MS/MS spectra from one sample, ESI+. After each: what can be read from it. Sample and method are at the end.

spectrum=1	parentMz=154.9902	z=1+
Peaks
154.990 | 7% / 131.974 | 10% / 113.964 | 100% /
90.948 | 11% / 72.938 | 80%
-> Likely inorganic or metal-containing ion. It comes off at 70.9 min.

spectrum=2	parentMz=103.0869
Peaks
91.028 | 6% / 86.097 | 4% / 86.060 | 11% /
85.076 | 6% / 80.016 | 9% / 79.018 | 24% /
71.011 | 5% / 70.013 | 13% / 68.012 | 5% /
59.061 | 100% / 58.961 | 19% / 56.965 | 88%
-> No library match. No confident formula. Losses from the precursor: NH3 to 86.060. Fragments with one fitting formula: 86.060 C4H8NO+, 85.076 C4H9N2+. It comes off at 70.9 min.

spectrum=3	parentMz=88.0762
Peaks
88.076 | 100% <C4H10NO+ (precursor)> / 71.086 | 3% / 71.050 | 9% <C4H7O+ loss of NH3> /
70.066 | 35% <C4H8N+ loss of H2O> / 60.081 | 6% <C3H10N+ loss of CO> / 60.045 | 3% <C2H6NO+ loss of C2H4> /
58.066 | 9% <C3H8N+ loss of CH2O> / 53.039 | 6% <C4H5+ loss of H2O + NH3>
-> Ion C4H10NO+, likely [M+H]+ of C4H9NO; structure open. It comes off at 70.7 min.
Candidates for C4H9NO [M+H]+, with the chance of each: 2-methylazetidin-2-ol, CC1(O)CCN1, p=7% | 3-aminobut-3-en-2-ol, C=C(N)C(C)O, p=5% | 1-imino-2-methylpropan-2-ol, CC(C)(O)C=N, p=3% | not listed, p=85%

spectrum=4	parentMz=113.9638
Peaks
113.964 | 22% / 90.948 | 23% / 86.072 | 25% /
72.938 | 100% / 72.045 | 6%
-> Reads as iron adduct ion (FeC2H4NO+). It comes off at 70.9 min.

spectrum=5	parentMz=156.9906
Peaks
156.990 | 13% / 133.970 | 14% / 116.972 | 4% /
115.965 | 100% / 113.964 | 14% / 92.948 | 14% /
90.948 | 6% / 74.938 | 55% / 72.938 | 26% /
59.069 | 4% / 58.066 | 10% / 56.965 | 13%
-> Likely inorganic or metal-containing ion. It comes off at 70.9 min.

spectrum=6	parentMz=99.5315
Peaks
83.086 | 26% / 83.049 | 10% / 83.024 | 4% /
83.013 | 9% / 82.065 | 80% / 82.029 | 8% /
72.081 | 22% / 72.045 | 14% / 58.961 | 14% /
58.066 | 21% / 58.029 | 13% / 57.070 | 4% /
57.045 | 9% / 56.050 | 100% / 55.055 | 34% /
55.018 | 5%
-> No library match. No confident formula. It comes off at 70.6 min.

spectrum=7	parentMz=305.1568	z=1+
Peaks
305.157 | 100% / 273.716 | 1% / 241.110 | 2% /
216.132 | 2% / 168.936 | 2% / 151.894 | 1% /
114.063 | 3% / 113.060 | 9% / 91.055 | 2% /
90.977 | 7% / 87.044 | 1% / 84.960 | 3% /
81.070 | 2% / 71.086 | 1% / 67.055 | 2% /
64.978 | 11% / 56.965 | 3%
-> Ion formula probably C12H26NaO7+. The call may need more than this one scan. It comes off at 70.8 min.

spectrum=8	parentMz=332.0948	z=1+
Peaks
332.094 | 100% <C11H19NNaO9+ (precursor)> / 314.084 | 78% <C11H17NNaO8+ loss of H2O> / 296.074 | 8% /
272.072 | 7% / 226.068 | 4% <C8H13NNaO5+ loss of C3H6O4> / 211.057 | 5% <C8H12NaO5+ loss of C3H7NO4> /
176.032 | 4% / 143.031 | 5% <C4H8NaO4+ loss of C7H11NO5> / 91.054 | 8% <C7H7+>
-> Tentatively CC(=O)NC1CC(O)(C(=O)O)OC(C(O)C(O)CO)C1O or a related isomer (C11H19NO9, [M+Na]+). It comes off at 70.8 min.
Candidates for C11H19NO9 [M+Na]+, with the chance of each: N-acetylneuraminate, CC(=O)NC1C(O)CC(O)(C(=O)O)OC1C(O)C(O)CO, p=30% | CC(=O)NC1CC(O)(C(=O)O)OC(C(O)C(O)CO)C1O, p=3% | not listed, p=67%

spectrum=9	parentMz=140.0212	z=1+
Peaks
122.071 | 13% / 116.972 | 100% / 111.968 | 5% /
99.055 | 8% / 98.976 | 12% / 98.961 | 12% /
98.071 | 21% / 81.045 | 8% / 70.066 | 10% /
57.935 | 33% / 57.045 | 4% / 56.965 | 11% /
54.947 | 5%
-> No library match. No confident formula. It comes off at 70.6 min.

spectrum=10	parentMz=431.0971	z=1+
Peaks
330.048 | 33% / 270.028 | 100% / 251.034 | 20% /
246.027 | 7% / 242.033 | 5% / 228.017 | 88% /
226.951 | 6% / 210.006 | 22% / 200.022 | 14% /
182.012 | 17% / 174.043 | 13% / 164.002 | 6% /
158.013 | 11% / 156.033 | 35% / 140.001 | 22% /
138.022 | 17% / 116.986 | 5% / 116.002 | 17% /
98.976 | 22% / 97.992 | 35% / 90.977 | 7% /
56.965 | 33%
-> Reads as calcium adduct ion (CaC15H23N2O10+). It comes off at 70.6 min.

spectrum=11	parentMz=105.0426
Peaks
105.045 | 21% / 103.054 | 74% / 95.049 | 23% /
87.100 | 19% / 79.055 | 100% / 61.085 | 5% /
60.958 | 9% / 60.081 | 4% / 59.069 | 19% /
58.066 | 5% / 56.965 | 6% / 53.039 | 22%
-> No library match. No confident formula. It comes off at 70.6 min.

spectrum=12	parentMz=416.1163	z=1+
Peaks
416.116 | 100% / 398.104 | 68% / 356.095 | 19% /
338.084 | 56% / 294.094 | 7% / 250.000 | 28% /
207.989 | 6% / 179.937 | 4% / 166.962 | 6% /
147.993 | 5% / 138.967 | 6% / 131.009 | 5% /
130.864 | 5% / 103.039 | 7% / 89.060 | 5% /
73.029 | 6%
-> Ion C15H23NNaO11+, likely [M+Na]+ of C15H23NO11; structure open. It comes off at 70.6 min.

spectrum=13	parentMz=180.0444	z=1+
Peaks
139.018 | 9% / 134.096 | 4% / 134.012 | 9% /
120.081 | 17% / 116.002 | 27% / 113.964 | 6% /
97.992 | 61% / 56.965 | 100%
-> Reads as calcium adduct ion (CaC6H10N3O+). It comes off at 70.7 min.

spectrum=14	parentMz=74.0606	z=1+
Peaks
74.061 | 100% <C3H8NO+ (precursor)> / 57.045 | 6% / 57.034 | 35% <C3H5O+ loss of NH3> /
56.050 | 86% <C3H6N+ loss of H2O>
-> Ion formula probably C3H8NO+. It comes off at 70.8 min.
Candidates for C3H7NO [M+H]+, with the chance of each: 2-aminoprop-2-en-1-ol, C=C(N)CO, p=15% | N-Methylacetamide, CNC(C)=O, p=11% | Propanamide, CCC(N)=O, p=9% | 3-aminoprop-2-en-1-ol, NC=CCO, p=8% | Aminoacetone, CC(=O)CN, p=7% | not listed, p=50%

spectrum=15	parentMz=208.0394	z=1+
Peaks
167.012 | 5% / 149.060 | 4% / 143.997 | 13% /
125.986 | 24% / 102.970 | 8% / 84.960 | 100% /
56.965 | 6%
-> Likely inorganic or metal-containing ion. It comes off at 70.6 min.

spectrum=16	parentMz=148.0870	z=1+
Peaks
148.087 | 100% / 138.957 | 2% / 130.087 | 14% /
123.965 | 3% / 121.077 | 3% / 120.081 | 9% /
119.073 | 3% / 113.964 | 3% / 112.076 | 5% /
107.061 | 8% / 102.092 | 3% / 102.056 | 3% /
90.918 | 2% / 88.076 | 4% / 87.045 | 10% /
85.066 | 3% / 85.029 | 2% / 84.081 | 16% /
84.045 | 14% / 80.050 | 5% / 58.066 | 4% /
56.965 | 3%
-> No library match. No confident formula. Losses from the precursor: HCN to 121.077. Fragments with one fitting formula: 120.081 C8H10N+, 107.061 C6H7N2+, 84.081 C5H10N+. Possible markers: 120.081 (phenylalanine immonium), 84.081 (lysine or pipecolate immonium). It comes off at 70.9 min.

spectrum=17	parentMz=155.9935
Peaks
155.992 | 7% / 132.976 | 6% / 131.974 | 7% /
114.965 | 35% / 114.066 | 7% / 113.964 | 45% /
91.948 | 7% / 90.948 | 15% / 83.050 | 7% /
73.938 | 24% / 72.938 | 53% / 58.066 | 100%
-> Likely inorganic or metal-containing ion. It comes off at 70.9 min.

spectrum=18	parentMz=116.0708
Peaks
116.071 | 22% <C5H10NO2+ (precursor)> / 74.938 | 5% / 74.097 | 22% /
70.066 | 100% <C4H8N+ loss of CH2O2>
-> [M+H]+ of C5H9NO2; probably Proline, O=C(O)C1CCCN1 or a near isomer. Likely class: Carboxylic acids and derivatives. It comes off at 70.9 min.
Candidates for C5H9NO2 [M+H]+, with the chance of each: Proline, O=C(O)C1CCCN1, p=50% | 2-(prop-1-enylamino)acetic acid, CC=CNCC(=O)O, p=3% | not listed, p=47%

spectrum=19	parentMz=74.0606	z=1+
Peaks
74.060 | 100% <C3H8NO+ (precursor)> / 57.045 | 6% / 57.034 | 35% <C3H5O+ loss of NH3> /
56.050 | 84% <C3H6N+ loss of H2O>
-> Ion formula probably C3H8NO+. It comes off at 70.6 min.
Candidates for C3H7NO [M+H]+, with the chance of each: 2-aminoprop-2-en-1-ol, C=C(N)CO, p=15% | N-Methylacetamide, CNC(C)=O, p=11% | Propanamide, CCC(N)=O, p=9% | 3-aminoprop-2-en-1-ol, NC=CCO, p=8% | Aminoacetone, CC(=O)CN, p=7% | not listed, p=50%

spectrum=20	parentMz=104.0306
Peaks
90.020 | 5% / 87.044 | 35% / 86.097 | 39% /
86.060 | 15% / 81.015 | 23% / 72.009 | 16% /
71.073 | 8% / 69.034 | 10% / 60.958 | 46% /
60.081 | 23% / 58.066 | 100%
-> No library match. No confident formula. It comes off at 70.6 min.

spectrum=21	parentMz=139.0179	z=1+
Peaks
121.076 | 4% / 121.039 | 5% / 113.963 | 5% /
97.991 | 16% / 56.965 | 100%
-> Reads as calcium adduct ion (CaC4H7N2O+). It comes off at 70.9 min.

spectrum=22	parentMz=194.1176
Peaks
194.117 | 100% <C11H16NO2+ (precursor)> / 135.044 | 98% <C8H7O2+ loss of C3H9N> / 107.049 | 17% <C7H7O+ loss of C4H9NO> /
58.066 | 25% <C3H8N+ loss of C8H8O2>
-> Tentatively (4-carboxyphenyl)methyl-trimethylazanium, C[N+](C)(C)Cc1ccc(C(=O)O)cc1 (C11H16NO2, [M]+). It comes off at 70.8 min.
Candidates for C11H16NO2 [M]+, with the chance of each: (4-carboxyphenyl)methyl-trimethylazanium, C[N+](C)(C)Cc1ccc(C(=O)O)cc1, p=58% | (3-carboxyphenyl)methyl-trimethylazanium, C[N+](C)(C)Cc1cccc(C(=O)O)c1, p=6% | not listed, p=36%

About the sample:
Mass spectrometer: Q Exactive Plus
Run type: blank
Method: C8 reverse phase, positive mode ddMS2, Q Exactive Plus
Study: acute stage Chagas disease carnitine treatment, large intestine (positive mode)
Tags: Chagas disease, Trypanosoma cruzi, carnitine, acute stage, benznidazole
